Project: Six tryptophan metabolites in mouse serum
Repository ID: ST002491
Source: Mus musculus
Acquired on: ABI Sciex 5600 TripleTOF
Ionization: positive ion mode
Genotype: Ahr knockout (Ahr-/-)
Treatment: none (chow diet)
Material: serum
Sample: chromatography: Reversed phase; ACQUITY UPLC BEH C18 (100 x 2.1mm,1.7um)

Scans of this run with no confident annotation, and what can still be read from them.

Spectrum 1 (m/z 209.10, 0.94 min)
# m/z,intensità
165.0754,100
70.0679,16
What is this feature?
Reads as inorganic or metal-containing ion. A better scan would help confirm this. (p = 0.78)

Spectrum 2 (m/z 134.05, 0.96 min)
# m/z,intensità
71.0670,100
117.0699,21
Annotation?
Reads as inorganic or metal-containing ion. A better scan would help confirm this. (p = 0.78)

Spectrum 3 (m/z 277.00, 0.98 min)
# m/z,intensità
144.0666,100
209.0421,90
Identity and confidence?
Reads as inorganic or metal-containing ion. A better scan would help confirm this. (p = 0.78)

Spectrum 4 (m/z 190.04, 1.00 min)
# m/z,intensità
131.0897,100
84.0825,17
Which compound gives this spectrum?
Reads as inorganic or metal-containing ion. A better scan would help confirm this. (p = 0.78)

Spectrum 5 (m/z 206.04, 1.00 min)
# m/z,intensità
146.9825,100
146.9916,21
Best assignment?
Reads as inorganic or metal-containing ion. A better scan would help confirm this. (p = 0.78)

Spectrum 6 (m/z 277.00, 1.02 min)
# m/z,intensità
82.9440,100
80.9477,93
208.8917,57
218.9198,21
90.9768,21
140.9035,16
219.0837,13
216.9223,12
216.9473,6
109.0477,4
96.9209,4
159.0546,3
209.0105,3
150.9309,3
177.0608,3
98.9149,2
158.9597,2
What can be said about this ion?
Reads as inorganic or metal-containing ion. (p = 0.80)

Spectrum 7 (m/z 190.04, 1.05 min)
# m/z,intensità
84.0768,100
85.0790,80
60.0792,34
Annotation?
Reads as inorganic or metal-containing ion. A better scan would help confirm this. (p = 0.78)

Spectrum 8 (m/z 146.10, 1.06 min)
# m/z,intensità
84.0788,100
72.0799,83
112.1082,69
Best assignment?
Reads as inorganic or metal-containing ion. A better scan would help confirm this. (p = 0.78)
